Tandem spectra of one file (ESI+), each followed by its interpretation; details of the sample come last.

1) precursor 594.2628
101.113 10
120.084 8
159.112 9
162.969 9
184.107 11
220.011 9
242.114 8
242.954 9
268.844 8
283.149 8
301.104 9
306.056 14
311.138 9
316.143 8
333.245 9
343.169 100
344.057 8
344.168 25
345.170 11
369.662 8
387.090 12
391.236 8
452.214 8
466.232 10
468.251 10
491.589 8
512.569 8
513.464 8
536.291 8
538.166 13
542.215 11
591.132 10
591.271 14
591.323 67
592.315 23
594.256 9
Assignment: Best ion formula, uncertain: C33H37N3NaO6+. This ion alone may not settle the call. Estimated probability 0.76. It comes off at 3.6 min.
Peaks:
  159.112 C7H15N2O2+
  184.107 C6H15N3NaO2+
  283.149 C22H19+
  301.104 C15H18NaO5+
  387.090 C23H15O6+
  594.256 C33H37N3NaO6+ precursor

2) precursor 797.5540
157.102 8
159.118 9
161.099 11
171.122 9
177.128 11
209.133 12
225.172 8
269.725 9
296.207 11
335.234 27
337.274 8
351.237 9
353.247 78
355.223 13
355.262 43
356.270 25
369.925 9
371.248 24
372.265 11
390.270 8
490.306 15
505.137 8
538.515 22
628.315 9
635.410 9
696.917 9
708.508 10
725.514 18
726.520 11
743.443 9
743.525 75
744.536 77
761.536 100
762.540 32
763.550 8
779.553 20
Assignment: Neutral losses: 2 H2O to 761.536, 3 H2O to 743.525. By mass alone: 159.118 C12H15+, 157.102 C12H13+. It comes off at 6.2 min.

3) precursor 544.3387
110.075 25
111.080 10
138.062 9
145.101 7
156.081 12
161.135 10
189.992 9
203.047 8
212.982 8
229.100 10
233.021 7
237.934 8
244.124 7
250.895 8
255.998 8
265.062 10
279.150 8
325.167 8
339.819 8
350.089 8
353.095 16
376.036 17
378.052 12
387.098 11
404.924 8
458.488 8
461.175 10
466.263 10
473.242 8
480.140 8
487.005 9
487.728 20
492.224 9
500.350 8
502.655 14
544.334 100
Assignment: Best ion formula, uncertain: C30H46N3O6+. This scan alone may not settle the call. It comes off at 3.4 min.

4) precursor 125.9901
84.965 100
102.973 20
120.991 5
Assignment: Reads as inorganic or metal-containing ion. Estimated probability 0.80. It comes off at 4.0 min.

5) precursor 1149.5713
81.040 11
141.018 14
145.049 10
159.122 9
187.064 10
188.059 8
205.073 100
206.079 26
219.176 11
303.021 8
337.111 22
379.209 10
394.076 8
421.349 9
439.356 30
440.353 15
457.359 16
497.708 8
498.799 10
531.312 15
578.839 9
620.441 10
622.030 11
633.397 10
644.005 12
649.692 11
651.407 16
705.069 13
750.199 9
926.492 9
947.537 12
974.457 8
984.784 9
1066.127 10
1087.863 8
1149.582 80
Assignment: Best ion formula, uncertain: C55H89O25+. It comes off at 3.5 min.

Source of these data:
Organism: Homo sapiens
Mass spectrometer: impact
Material: feces
Extract: ethanol-water (9:1)
Clinical group: healthy
Time: day 0
Method: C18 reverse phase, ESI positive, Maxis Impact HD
Dataset: Malawi Legume Study
